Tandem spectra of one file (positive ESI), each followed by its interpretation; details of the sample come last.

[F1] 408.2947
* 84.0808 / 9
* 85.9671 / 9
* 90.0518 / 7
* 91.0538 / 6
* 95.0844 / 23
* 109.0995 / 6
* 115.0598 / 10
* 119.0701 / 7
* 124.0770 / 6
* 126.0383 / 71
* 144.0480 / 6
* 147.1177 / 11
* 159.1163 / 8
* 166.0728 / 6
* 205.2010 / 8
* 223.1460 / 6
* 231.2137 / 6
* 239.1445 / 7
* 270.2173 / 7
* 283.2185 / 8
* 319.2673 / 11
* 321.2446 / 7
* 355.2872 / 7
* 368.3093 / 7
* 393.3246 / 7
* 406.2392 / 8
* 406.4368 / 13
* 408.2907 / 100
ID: Small ions: 159.1163 C12H15+, 119.0701 C5H11O3+, 91.0538 C7H7+, 84.0808 C5H10N+. Formula: undetermined. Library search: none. Retention time: 8.1 min.

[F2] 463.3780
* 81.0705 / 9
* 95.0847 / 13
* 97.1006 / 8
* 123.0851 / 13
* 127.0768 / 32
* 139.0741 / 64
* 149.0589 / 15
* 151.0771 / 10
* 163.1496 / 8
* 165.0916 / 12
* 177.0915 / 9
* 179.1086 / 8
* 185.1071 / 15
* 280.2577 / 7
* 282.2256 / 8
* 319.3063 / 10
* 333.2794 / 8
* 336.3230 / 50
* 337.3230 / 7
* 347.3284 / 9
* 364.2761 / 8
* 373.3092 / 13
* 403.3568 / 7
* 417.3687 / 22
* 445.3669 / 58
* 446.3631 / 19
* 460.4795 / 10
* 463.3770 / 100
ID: Ion formula probably C29H51O4+. Retention time: 8.0 min.

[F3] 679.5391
* 81.0684 / 3
* 84.0462 / 2
* 95.0843 / 3
* 97.1019 / 2
* 104.1078 / 2
* 107.0893 / 2
* 109.1023 / 3
* 123.1162 / 1
* 254.2512 / 2
* 254.2791 / 1
* 266.2830 / 6 (C18H36N+)
* 279.2303 / 2
* 284.2951 / 2
* 308.2949 / 12 (C20H38NO+)
* 309.2934 / 2
* 326.2705 / 2
* 326.3032 / 13 (C20H40NO2+)
* 327.3113 / 4
* 502.4940 / 2
* 520.5069 / 11 (C34H66NO2+)
* 521.5155 / 5
* 522.5188 / 2
* 536.5032 / 8 (C34H66NO3+)
* 537.5046 / 4
* 538.5195 / 100 (C34H68NO3+)
* 539.5214 / 32
* 540.5281 / 4
* 679.5308 / 2 (precursor)
ID: Tentatively the lipid PE-Cer 34:0;O3 (C36H75N2O7P, [M+H]+). Estimated probability 0.61. Retention time: 7.9 min.

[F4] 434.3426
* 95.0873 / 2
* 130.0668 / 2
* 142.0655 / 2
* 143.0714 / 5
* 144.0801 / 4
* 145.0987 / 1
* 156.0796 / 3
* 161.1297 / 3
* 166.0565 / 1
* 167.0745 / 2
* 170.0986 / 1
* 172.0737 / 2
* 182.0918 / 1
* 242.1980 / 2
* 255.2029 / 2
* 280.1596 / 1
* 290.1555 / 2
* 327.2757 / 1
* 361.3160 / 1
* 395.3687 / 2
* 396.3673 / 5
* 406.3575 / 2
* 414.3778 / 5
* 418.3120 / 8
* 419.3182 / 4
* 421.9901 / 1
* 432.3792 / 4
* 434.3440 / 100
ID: Small ions: 144.0801 C10H10N+, 142.0655 C10H8N+. Formula: undetermined. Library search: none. Retention time: 8.1 min.

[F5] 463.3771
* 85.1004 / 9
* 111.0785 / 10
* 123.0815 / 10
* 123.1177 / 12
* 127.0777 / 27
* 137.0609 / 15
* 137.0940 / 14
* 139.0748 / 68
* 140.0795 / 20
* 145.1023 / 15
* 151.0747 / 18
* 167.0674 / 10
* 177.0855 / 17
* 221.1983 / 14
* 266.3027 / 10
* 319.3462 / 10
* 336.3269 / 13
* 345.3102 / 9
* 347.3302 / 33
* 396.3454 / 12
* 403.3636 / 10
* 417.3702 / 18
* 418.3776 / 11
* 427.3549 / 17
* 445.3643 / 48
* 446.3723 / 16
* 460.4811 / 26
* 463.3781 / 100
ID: Ion formula probably C29H51O4+. Retention time: 8.0 min.

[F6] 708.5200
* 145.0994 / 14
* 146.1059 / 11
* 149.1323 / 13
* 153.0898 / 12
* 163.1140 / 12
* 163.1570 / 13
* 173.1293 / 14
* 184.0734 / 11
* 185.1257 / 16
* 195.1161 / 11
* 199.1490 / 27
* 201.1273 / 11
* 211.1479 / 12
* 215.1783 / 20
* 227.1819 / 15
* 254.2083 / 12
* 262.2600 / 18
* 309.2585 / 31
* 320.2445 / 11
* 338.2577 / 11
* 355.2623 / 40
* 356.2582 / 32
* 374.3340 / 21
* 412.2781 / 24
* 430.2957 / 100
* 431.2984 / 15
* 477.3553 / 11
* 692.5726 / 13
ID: Small ions: 149.1323 C11H17+. Formula: undetermined. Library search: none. Retention time: 8.1 min.

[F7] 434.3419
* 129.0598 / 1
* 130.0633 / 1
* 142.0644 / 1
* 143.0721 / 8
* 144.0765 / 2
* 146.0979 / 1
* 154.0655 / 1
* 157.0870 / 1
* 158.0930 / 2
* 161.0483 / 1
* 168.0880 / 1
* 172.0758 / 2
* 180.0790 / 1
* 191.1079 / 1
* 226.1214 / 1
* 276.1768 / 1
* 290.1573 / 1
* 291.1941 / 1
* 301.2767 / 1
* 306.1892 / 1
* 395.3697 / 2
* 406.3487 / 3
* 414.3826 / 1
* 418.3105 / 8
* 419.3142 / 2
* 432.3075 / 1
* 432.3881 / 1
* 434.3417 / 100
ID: Small ions: 142.0644 C10H8N+. Ranked ion formulas (unconfirmed): C27H48NOS+ (49% of fragment height). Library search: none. Retention time: 8.1 min.

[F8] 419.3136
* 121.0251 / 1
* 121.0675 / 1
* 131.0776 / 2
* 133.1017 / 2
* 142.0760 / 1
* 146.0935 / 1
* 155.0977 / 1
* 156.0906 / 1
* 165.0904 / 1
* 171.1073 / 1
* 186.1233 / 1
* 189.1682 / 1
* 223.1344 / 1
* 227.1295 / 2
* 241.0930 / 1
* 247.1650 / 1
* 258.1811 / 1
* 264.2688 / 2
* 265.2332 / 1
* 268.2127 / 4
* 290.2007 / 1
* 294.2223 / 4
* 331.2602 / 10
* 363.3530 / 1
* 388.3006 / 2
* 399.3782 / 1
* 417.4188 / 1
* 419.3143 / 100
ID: Ion formula probably C24H44NaO4+. A better scan would help confirm this. Retention time: 7.9 min.

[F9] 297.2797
* 83.0857 / 27 (C6H11+)
* 85.0995 / 11
* 93.0717 / 9
* 95.0860 / 37 (C7H11+)
* 97.0656 / 16 (C6H9O+)
* 97.0993 / 39
* 107.0882 / 12
* 109.1049 / 10
* 111.0793 / 17 (C7H11O+)
* 111.1162 / 35 (C8H15+)
* 121.1016 / 30 (C9H13+)
* 125.0962 / 10 (C8H13O+)
* 125.1293 / 8
* 135.1176 / 22 (C10H15+)
* 149.1317 / 14 (C11H17+)
* 151.1441 / 16
* 163.1469 / 20 (C12H19+)
* 181.1585 / 8 (C12H21O+)
* 191.1824 / 15
* 195.1761 / 9
* 223.2116 / 10
* 233.2282 / 11
* 247.2427 / 100 (C18H31+ (loss of CH6O2))
* 248.2460 / 15
* 265.2539 / 61
* 266.2572 / 13
* 282.2821 / 17
* 297.2780 / 28 (precursor)
ID: The ion is C19H37O2+. Estimated probability 0.91. Retention time: 8.0 min.

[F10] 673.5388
* 81.0682 / 9
* 107.0820 / 9
* 109.1004 / 9 (C8H13+)
* 123.0798 / 7 (C8H11O+)
* 123.1142 / 8
* 132.0900 / 7
* 145.1005 / 10 (C11H13+)
* 161.1300 / 10
* 171.1163 / 10 (C13H15+)
* 173.1298 / 10
* 201.1638 / 10 (C15H21+)
* 227.1400 / 8
* 245.1465 / 11
* 279.2307 / 7 (C18H31O2+)
* 295.2402 / 13 (C22H31+)
* 309.2609 / 35
* 310.2561 / 9
* 319.2301 / 7
* 337.2508 / 25 (C24H33O+)
* 355.2610 / 100 (C24H35O2+)
* 356.2664 / 26
* 357.2715 / 12
* 358.2792 / 9
* 373.2726 / 51 (C24H37O3+)
* 374.2742 / 19
* 637.5185 / 8 (C42H69O4+ (loss of 2 H2O))
* 670.4951 / 7
* 670.5325 / 7
ID: [M+H]+ of C42H72O6; a weak lead is CCCCCCCCC=CCCCCCCCC(=O)OC1CCC2(C)C(C1)CC(O)C1C2CC(O)C2(C)C(C(C)CCC(=O)O)CCC12 or something close to it. Class: Steroids and steroid derivatives. Estimated probability 0.67. Retention time: 8.1 min.

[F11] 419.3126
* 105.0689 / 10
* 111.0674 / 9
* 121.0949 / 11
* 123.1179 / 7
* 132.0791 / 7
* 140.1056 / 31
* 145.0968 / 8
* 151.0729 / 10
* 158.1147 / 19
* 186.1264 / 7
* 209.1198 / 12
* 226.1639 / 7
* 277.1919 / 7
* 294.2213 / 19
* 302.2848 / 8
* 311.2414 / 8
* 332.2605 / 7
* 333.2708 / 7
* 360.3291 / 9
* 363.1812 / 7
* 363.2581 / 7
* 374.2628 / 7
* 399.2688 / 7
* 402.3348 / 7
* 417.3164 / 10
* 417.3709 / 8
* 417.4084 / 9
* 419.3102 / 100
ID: Formula: undetermined. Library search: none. Retention time: 8.0 min.

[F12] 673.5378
* 83.0848 / 4 (C6H11+)
* 109.1005 / 5 (C8H13+)
* 133.1031 / 5
* 135.1114 / 4
* 147.1145 / 7
* 149.1324 / 6 (C11H17+)
* 161.1320 / 5 (C12H17+)
* 163.1469 / 6 (C12H19+)
* 189.1649 / 5
* 215.1784 / 7 (C16H23+)
* 245.2266 / 6 (C18H29+)
* 263.2366 / 14 (C18H31O+)
* 279.2321 / 16 (C18H31O2+)
* 281.2501 / 4
* 297.2390 / 5
* 299.2595 / 12
* 309.2582 / 10 (C23H33+)
* 310.2649 / 5
* 311.2723 / 5 (C23H35+)
* 321.2535 / 5
* 336.3285 / 5
* 337.2484 / 5
* 339.2634 / 14
* 355.2658 / 31
* 356.2636 / 8
* 357.2783 / 100 (C24H37O2+)
* 358.2839 / 30
* 373.2752 / 15 (C24H37O3+)
ID: Likely formula C42H72O6 ([M+H]+, ion C42H73O6+). Class: Steroids and steroid derivatives. Estimated probability 0.88. Retention time: 8.1 min.

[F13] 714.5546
* 81.0693 / 7 (C6H9+)
* 94.0676 / 12
* 96.0814 / 8 (C6H10N+)
* 153.0741 / 5
* 157.1045 / 5
* 226.2619 / 5
* 250.2527 / 16 (C17H32N+)
* 255.2543 / 6
* 262.2534 / 100 (C18H32N+)
* 263.2183 / 5
* 263.2541 / 23
* 272.2635 / 5
* 280.2622 / 8 (C18H34NO+)
* 321.2530 / 5
* 323.2561 / 5 (C20H35O3+)
* 357.2785 / 5 (C24H37O2+)
* 414.3015 / 10
* 433.3224 / 6
* 504.4760 / 7 (C33H62NO2+)
* 516.4781 / 29 (C34H62NO2+)
* 517.4835 / 7
* 518.4897 / 8 (C34H64NO2+)
* 534.4920 / 32
* 535.4938 / 14
* 536.4954 / 5
* 696.5424 / 30 (C40H74NO8+ (loss of H2O))
* 697.5413 / 15
* 712.5289 / 5
ID: Tentatively the lipid HexCer 34:2;O3 (C40H75NO9, [M+H]+). Estimated probability 0.58. Retention time: 8.0 min.

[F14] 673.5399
* 81.0679 / 11
* 95.0854 / 12 (C7H11+)
* 97.1013 / 8 (C7H13+)
* 111.1165 / 7 (C8H15+)
* 131.0851 / 11 (C10H11+)
* 147.1184 / 16
* 149.1291 / 7
* 161.1317 / 8 (C12H17+)
* 165.0896 / 7 (C10H13O2+)
* 193.1252 / 11
* 215.1767 / 7
* 227.1791 / 7 (C17H23+)
* 247.1666 / 8
* 263.2351 / 8 (C18H31O+)
* 279.2331 / 14 (C18H31O2+)
* 281.2477 / 12 (C18H33O2+)
* 297.2373 / 7
* 309.2570 / 8 (C23H33+)
* 310.2596 / 10
* 337.2545 / 13
* 339.2696 / 9 (C24H35O+)
* 355.2629 / 22 (C24H35O2+)
* 356.2760 / 7
* 357.2782 / 100 (C24H37O2+)
* 358.2820 / 17
* 373.2717 / 13 (C24H37O3+)
* 637.5126 / 8
* 638.5495 / 7
ID: Likely CCCCCCCCC=CCCCCCCCC(=O)OC1CCC2(C)C(C1)CC(O)C1C2CC(O)C2(C)C(C(C)CCC(=O)O)CCC12 or a close isomer (C42H72O6, [M+H]+). Class: Steroids and steroid derivatives. Estimated probability 0.74. Retention time: 8.1 min.

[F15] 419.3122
* 111.0433 / 1 (C6H7O2+)
* 156.0794 / 1
* 231.1740 / 1
* 268.2023 / 1
* 294.2218 / 1
* 295.2341 / 1
* 331.2618 / 9
* 332.2625 / 1
* 336.2652 / 1
* 402.3407 / 1
* 417.3509 / 1
* 419.3121 / 100 (precursor)
ID: Ion formula probably C24H44NaO4+. Class: Fatty Acyls. Estimated probability 0.71. Retention time: 8.0 min.

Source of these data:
Sample origin: Homo sapiens
Instrument: maXis
Material: feces
Extract: methanol-water (1:1)
Clinical group: healthy
Method: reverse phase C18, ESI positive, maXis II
Study: twin study
Repository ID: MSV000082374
